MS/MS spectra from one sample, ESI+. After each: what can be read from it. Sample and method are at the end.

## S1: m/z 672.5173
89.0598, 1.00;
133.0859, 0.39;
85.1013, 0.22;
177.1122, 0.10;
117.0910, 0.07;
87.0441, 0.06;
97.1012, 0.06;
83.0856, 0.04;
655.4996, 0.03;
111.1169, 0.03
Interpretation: Low-mass fragments fit 133.0859 C6H13O3+, 117.0910 C6H13O2+, 97.1012 C7H13+, 89.0598 C4H9O2+, 87.0441 C4H7O2+, 85.1013 C6H13+. Possible markers: 133.0859 (polyethylene glycol unit), 89.0598 (polyethylene glycol unit). RT = 418 s

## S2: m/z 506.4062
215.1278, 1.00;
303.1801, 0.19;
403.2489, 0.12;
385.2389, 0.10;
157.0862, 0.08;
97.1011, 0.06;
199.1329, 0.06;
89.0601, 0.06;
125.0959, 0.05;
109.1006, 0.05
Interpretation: Formula candidates: C27H56NO7+ 0.32. Low-mass fragments fit 157.0862 C8H13O3+, 125.0959 C8H13O+, 97.1011 C7H13+, 89.0601 C4H9O2+. RT = 449 s

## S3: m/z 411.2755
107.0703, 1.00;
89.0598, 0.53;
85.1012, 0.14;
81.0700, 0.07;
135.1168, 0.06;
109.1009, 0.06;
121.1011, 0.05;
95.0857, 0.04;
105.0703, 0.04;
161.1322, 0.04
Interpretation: Likely formula C20H42O6S ([M+H]+, ion C20H43O6S+). RT = 451 s.
Structure candidates for C20H42O6S [M+H]+, most likely first: 2-(2-hexadecoxyethoxy)ethyl hydrogen sulfate, CCCCCCCCCCCCCCCCOCCOCCOS(=O)(=O)O: 0.39; not listed: 0.61
Assigned peaks: 81.0700: C6H9+; 85.1012: C6H13+; 89.0598: C4H9O2+; 95.0857: C7H11+; 105.0703: C8H9+; 107.0703: C4H11O3+; 109.1009: C8H13+; 121.1011: C9H13+; 135.1168: C10H15+; 161.1322: C12H17+

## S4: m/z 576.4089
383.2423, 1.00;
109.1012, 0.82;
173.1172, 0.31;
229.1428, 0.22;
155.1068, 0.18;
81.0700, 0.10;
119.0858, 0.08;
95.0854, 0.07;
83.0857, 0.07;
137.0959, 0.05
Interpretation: Likely formula C30H54O9 ([M+NH4]+, ion C30H58NO9+). RT = 458 s.
Assigned peaks: 81.0700: C6H9+; 83.0857: C6H11+; 95.0854: C7H11+; 109.1012: C8H13+; 119.0858: C9H11+; 137.0959: C9H13O+; 155.1068: C9H15O2+; 173.1172: C9H17O3+; 229.1428: C12H21O4+

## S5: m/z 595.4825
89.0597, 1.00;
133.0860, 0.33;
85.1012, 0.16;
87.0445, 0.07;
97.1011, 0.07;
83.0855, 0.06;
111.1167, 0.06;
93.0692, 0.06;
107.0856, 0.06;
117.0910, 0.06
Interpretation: Low-mass fragments fit 133.0860 C6H13O3+, 117.0910 C6H13O2+, 111.1167 C8H15+, 107.0856 C8H11+, 97.1011 C7H13+, 89.0597 C4H9O2+, 87.0445 C4H7O2+, 85.1012 C6H13+, 83.0855 C6H11+. Possible markers: 133.0860 (polyethylene glycol unit), 89.0597 (polyethylene glycol unit). RT = 472 s

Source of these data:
Organism listed for the study: Homo sapiens
MS platform: Q Exactive
This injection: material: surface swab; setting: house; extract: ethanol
Study: Homechem LCMS data
